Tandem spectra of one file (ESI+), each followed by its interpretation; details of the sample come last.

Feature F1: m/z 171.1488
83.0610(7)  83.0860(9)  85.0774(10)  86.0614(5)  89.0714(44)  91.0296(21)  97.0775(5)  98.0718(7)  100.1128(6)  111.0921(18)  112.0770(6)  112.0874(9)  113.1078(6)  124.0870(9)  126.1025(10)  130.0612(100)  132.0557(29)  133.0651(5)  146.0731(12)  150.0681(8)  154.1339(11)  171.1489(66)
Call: Best ion formula, uncertain: C9H19N2O+. This spectrum alone may not be enough to confirm it. It comes off at 405 s.

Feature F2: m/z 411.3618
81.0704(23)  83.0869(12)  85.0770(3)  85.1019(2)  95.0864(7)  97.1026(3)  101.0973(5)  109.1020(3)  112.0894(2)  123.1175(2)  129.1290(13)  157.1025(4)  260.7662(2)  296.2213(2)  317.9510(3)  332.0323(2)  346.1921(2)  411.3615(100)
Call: Best ion formula, uncertain: C29H47O+. It comes off at 406 s.

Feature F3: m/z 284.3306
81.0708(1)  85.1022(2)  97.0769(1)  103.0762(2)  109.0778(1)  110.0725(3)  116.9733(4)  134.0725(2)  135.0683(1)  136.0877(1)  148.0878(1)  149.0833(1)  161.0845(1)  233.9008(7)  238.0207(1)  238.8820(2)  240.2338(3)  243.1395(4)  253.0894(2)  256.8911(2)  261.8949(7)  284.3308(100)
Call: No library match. No confident formula. It comes off at 409 s.

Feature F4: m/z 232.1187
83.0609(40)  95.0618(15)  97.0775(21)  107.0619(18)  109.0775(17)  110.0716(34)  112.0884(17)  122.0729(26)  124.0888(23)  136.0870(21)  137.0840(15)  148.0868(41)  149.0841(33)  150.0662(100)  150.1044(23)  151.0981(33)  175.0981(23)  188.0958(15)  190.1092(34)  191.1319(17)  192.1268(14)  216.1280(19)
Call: Best ion formula, uncertain: C11H14N5O+. Another ion of the same compound would help confirm this. It comes off at 415 s.
Peaks: 83.0609 C4H7N2+ (loss of C7H7N3O); 110.0716 C5H8N3+ (loss of C6H6N2O); 122.0729 C8H10O+•; 136.0870 C7H10N3+ (loss of C4H4N2O); 137.0840 C8H11NO+•; 148.0868 C8H10N3+ (loss of C3H4N2O); 149.0841 C9H11NO+•; 150.0662 C7H8N3O+ (loss of C4H6N2); 151.0981 C7H11N4+ (loss of C4H3NO); 175.0981 C9H11N4+ (loss of C2H3NO); 190.1092 C9H12N5+ (loss of C2H2O)

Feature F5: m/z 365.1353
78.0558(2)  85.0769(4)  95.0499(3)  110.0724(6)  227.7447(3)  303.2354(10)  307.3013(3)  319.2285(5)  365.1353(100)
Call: Ion formula C20H22NaO5+; adduct and structure open. Another ion of the same compound would help confirm this. It comes off at 420 s.

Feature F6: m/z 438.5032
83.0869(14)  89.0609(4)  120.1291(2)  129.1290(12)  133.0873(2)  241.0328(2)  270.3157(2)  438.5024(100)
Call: Best ion formula, uncertain: C30H64N+. It comes off at 437 s.

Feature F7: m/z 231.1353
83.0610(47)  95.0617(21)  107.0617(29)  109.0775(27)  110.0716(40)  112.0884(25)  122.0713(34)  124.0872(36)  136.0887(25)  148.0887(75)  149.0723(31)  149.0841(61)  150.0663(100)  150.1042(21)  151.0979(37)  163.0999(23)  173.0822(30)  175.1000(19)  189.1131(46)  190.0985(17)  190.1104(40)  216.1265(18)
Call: Ion formula C11H15N6+; adduct and structure open. Another ion of the same compound would help confirm this. It comes off at 455 s.

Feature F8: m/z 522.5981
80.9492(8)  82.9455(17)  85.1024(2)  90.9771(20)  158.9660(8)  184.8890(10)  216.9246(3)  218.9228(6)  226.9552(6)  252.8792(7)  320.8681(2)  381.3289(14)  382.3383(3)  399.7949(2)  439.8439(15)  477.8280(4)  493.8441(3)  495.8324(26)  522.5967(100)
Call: Reads as inorganic or metal-containing ion. It comes off at 464 s.

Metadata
Organism listed for the study: Bike
Mass spectrometer: Q Exactive
Preparation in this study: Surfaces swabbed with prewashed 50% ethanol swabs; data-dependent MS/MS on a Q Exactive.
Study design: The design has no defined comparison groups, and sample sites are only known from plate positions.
Extract: 50% ethanol swab
Material: swab of bike, helmet or lock surface
Setting: bike and helmet surfaces
Study: Wide MS Course Human Habitat Group 1
